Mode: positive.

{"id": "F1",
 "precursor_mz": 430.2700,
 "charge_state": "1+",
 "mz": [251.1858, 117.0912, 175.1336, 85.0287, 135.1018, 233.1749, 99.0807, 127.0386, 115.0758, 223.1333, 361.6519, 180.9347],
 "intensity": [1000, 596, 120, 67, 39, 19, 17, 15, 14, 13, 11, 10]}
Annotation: Fragments with one fitting formula: 117.0912 C6H13O2+, 85.0287 C4H5O2+. Formula candidates: C20H42NNaO5P+ (score 0.17, explains 94%). RT = 2.2 min

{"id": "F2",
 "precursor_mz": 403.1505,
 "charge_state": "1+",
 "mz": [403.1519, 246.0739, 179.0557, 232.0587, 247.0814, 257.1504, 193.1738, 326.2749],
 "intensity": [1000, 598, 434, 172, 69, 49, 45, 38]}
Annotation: Formula candidates: C20H23N2O7+ (score 0.81, explains 85%). If right, neutral C20H22N2O7, [M+H]+. Under C20H23N2O7+: fragment formulas: 247.0814 C10H15O7+, 179.0557 C6H11O6+. RT = 2.2 min

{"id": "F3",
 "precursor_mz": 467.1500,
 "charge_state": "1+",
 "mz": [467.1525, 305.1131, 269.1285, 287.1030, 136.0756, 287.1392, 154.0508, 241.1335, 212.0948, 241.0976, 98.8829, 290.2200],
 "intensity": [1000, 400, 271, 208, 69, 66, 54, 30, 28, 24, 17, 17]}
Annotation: Fragments with one fitting formula: 154.0508 C7H8NO3+. Formula candidates: C17H27N2O13+ (score 0.19, explains 92%). RT = 2.2 min

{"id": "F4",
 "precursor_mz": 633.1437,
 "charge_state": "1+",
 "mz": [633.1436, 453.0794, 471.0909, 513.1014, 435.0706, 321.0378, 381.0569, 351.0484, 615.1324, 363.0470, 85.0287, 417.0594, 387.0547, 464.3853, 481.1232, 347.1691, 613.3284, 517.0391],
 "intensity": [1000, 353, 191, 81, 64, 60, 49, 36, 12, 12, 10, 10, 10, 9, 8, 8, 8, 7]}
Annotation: Tentatively Lutonarin, O=c1cc(-c2ccc(O)c(O)c2)oc2cc(OC3OC(CO)C(O)C(O)C3O)c(C3OC(CO)C(O)C(O)C3O)c(O)c12 or a related isomer (C27H30O16, [M+Na]+). Class: Flavonoids. RT = 2.2 min.
Structure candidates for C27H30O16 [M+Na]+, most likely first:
Lutonarin, O=c1cc(-c2ccc(O)c(O)c2)oc2cc(OC3OC(CO)C(O)C(O)C3O)c(C3OC(CO)C(O)C(O)C3O)c(O)c12: 0.20
Meloside L, O=c1cc(-c2ccc(O)c(O)c2)oc2cc(O)c(C3OC(CO)C(O)C(O)C3OC3OC(CO)C(O)C(O)C3O)c(O)c12: 0.06
2''-O-Galactopyranosylorientin, O=c1cc(-c2ccc(O)c(O)c2)oc2c(C3OC(CO)C(O)C(O)C3OC3OC(CO)C(O)C(O)C3O)c(O)cc(O)c12: 0.04
other: 0.70
Annotated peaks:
633.1436 = precursor
471.0909 = C21H20NaO11+
453.0794 = C21H18NaO10+
435.0706 = C21H16NaO9+
351.0484 = C17H12NaO7+
321.0378 = C16H10NaO6+

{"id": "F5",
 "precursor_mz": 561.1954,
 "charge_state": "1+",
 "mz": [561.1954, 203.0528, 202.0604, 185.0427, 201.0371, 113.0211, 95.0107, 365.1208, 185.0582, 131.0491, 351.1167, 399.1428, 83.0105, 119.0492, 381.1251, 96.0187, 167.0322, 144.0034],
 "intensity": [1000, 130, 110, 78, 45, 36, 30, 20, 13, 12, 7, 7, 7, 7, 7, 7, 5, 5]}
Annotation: Tentatively COc1cc(C(OC2OC(CO)C(O)C(O)C2O)C(CO)Oc2ccc(C=CCO)cc2OC)ccc1O or a related isomer (C26H34O12, [M+Na]+). Class: Organooxygen compounds. RT = 2.2 min.
Structure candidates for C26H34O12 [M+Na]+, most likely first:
COc1cc(C(OC2OC(CO)C(O)C(O)C2O)C(CO)Oc2ccc(C=CCO)cc2OC)ccc1O: 0.23
COc1ccc(C(OC2OC(CO)C(O)C(O)C2O)C(CO)Oc2ccc(C=CCO)cc2OC)cc1O: 0.10
Citrusin A, COc1cc(C=CCO)ccc1OC(CO)C(O)c1ccc(OC2OC(CO)C(O)C(O)C2O)c(OC)c1: 0.06
COc1cc(C(O)C(COC2OC(CO)C(O)C(O)C2O)Oc2ccc(C=CCO)cc2OC)ccc1O: 0.05
other: 0.56
Annotated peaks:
561.1954 = precursor
399.1428 = C20H24NaO7+
365.1208 = C16H22NaO8+
203.0528 = C6H12NaO6+
202.0604 = C10H11NaO3+•
201.0371 = C6H10NaO6+
185.0582 = C10H10NaO2+
185.0427 = C6H10NaO5+
167.0322 = C6H8NaO4+
131.0491 = C9H7O+
119.0492 = C8H7O+
113.0211 = C3H6NaO3+
95.0107 = C3H4NaO2+
83.0105 = C2H4NaO2+

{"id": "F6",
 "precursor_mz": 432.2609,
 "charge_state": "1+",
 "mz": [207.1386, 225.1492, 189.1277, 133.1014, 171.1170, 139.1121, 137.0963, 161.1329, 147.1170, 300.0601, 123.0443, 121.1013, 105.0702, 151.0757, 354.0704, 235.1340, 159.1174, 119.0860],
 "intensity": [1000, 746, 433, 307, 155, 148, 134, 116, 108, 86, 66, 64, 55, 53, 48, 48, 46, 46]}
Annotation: Fragments with one fitting formula: 171.1170 C13H15+, 161.1329 C12H17+, 147.1170 C11H15+, 139.1121 C9H15O+, 137.0963 C9H13O+, 133.1014 C10H13+, 123.0443 C7H7O2+, 121.1013 C9H13+, 105.0702 C8H9+. Formula candidates: C21H38NO8+ (score 0.45, explains 93%); C22H42NO3S2+ (score 0.13, explains 93%). RT = 2.3 min

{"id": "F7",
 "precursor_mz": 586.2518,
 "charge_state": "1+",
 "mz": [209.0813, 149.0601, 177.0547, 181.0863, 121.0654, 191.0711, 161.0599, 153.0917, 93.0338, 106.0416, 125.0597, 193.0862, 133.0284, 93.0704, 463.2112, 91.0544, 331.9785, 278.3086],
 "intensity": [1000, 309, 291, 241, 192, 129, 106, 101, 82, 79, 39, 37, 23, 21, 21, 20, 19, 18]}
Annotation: Tentatively Citrusin B, COc1cc(C(O)C(CO)Oc2c(OC)cc(C=CCO)cc2OC)ccc1OC1OC(CO)C(O)C(O)C1O or a related isomer (C27H36O13, [M+NH4]+). RT = 2.3 min.
Structure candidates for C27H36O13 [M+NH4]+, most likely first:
Citrusin B, COc1cc(C(O)C(CO)Oc2c(OC)cc(C=CCO)cc2OC)ccc1OC1OC(CO)C(O)C(O)C1O: 0.30
Guaiacylglycerol beta-sinapyl ether 7-O-glucoside, COc1cc(C(OC2OC(CO)C(O)C(O)C2O)C(CO)Oc2c(OC)cc(C=CCO)cc2OC)ccc1O: 0.11
COc1cc(C(O)C(CO)Oc2c(OC)cc(C=CCOC3OC(CO)C(O)C(O)C3O)cc2OC)ccc1O: 0.03
other: 0.56
Annotated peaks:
209.0813 = C11H13O4+
191.0711 = C11H11O3+
181.0863 = C10H13O3+
177.0547 = C10H9O3+
161.0599 = C10H9O2+
153.0917 = C9H13O2+
149.0601 = C9H9O2+
121.0654 = C8H9O+
93.0338 = C6H5O+

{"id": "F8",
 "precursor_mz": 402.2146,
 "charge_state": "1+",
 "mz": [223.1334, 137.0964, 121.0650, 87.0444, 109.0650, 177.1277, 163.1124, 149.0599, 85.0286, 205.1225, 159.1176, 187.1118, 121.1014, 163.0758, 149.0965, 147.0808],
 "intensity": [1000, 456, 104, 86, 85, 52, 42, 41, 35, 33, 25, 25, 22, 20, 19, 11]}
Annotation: Fragments with one fitting formula: 137.0964 C9H13O+, 121.0650 C8H9O+, 109.0650 C7H9O+, 87.0444 C4H7O2+. Formula candidates: C19H32NO8+ (score 0.18, explains 100%). RT = 2.3 min

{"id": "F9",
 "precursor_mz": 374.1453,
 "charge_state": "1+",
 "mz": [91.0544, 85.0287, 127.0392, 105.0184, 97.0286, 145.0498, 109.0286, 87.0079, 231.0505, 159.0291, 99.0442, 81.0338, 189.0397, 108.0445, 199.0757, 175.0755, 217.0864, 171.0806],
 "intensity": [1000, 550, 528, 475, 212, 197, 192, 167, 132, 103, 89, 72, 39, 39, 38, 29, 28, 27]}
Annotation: Tentatively O=C(O)CC(=O)OCC1OC(OCc2ccccc2)C(O)C(O)C1O or a related isomer (C16H20O9, [M+NH4]+). Class: Organooxygen compounds. RT = 2.3 min.
Structure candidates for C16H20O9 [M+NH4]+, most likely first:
O=C(O)CC(=O)OCC1OC(OCc2ccccc2)C(O)C(O)C1O: 0.56
other: 0.44
Annotated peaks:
231.0505 = C9H11O7+
159.0291 = C6H7O5+
145.0498 = C6H9O4+
127.0392 = C6H7O3+
109.0286 = C6H5O2+
105.0184 = C3H5O4+
99.0442 = C5H7O2+
97.0286 = C5H5O2+
91.0544 = C7H7+
87.0079 = C3H3O3+
85.0287 = C4H5O2+
81.0338 = C5H5O+

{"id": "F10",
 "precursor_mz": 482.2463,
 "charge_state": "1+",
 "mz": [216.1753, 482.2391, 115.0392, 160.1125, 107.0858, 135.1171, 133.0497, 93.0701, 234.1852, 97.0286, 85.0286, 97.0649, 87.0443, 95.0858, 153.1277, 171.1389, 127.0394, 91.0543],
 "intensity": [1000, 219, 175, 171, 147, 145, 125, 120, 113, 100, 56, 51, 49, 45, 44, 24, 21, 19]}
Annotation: Fragments with one fitting formula: 160.1125 C11H14N+, 135.1171 C10H15+, 115.0392 C5H7O3+, 107.0858 C8H11+, 97.0649 C6H9O+, 97.0286 C5H5O2+, 93.0701 C7H9+, 85.0286 C4H5O2+. Formula candidates: C28H37NO4P+ (score 0.19, explains 98%). RT = 2.4 min

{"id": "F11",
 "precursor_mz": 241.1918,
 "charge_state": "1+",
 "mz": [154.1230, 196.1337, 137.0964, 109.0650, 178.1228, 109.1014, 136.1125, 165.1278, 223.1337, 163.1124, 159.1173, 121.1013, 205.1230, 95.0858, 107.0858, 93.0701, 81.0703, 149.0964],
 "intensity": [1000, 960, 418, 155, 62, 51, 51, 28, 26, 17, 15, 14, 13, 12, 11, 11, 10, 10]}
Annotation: Likely formula C13H24N2O2 ([M+H]+, ion C13H25N2O2+). RT = 2.4 min.
Annotated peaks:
196.1337 = C11H18NO2+ loss of C2H7N
178.1228 = C11H16NO+ loss of C2H9NO
154.1230 = C9H16NO+ loss of C4H9NO
137.0964 = C9H13O+
136.1125 = C9H14N+
109.1014 = C8H13+
109.0650 = C7H9O+

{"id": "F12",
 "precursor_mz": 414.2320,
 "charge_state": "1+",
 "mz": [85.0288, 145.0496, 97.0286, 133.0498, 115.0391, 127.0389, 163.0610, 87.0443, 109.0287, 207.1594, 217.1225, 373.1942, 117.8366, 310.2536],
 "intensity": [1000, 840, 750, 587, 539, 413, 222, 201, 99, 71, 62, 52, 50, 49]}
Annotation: Formula candidates: C21H36NO5S+ (score 0.87, explains 91%). If right, neutral C21H35NO5S, [M+H]+. Under C21H36NO5S+: fragments: 217.1225 C14H17O2+, 207.1594 C10H23O4+, 163.0610 C6H11O5+, 145.0496 C6H9O4+, 133.0498 C5H9O4+, 127.0389 C6H7O3+, 115.0391 C5H7O3+, 109.0287 C6H5O2+, 97.0286 C5H5O2+, 87.0443 C4H7O2+, 85.0288 C4H5O2+. RT = 2.4 min

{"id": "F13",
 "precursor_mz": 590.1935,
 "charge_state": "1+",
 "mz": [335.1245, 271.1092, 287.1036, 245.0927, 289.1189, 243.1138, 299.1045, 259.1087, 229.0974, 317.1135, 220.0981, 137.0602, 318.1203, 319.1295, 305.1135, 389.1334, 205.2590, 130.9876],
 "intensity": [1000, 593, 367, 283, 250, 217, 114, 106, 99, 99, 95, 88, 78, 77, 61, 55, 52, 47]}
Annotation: Fragments with one fitting formula: 137.0602 C8H9O2+. Formula candidates: C34H28N3O7+ (score 0.13, explains 94%). RT = 2.4 min

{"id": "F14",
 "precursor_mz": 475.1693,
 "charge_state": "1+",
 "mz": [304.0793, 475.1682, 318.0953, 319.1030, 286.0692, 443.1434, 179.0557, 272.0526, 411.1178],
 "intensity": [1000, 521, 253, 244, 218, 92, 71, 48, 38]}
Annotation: Formula candidates: C21H28N2NaO9+ (score 0.43, explains 100%). RT = 2.4 min

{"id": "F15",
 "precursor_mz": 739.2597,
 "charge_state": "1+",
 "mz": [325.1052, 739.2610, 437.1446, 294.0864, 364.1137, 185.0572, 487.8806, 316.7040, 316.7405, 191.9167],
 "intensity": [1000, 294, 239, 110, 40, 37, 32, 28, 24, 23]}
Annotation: Formula candidates: C36H44NaO15+ (score 0.29, explains 77%). RT = 2.4 min

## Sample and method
Sample origin: Cucumis melo (melon)
MS platform: Q Exactive
Run details: material: leaves; treatment: co-inoculation Pseudomonas chlororaphis 1606 + Bacillus subtilis 3610; time: 5 days
Data set: bacterized leaves
MassIVE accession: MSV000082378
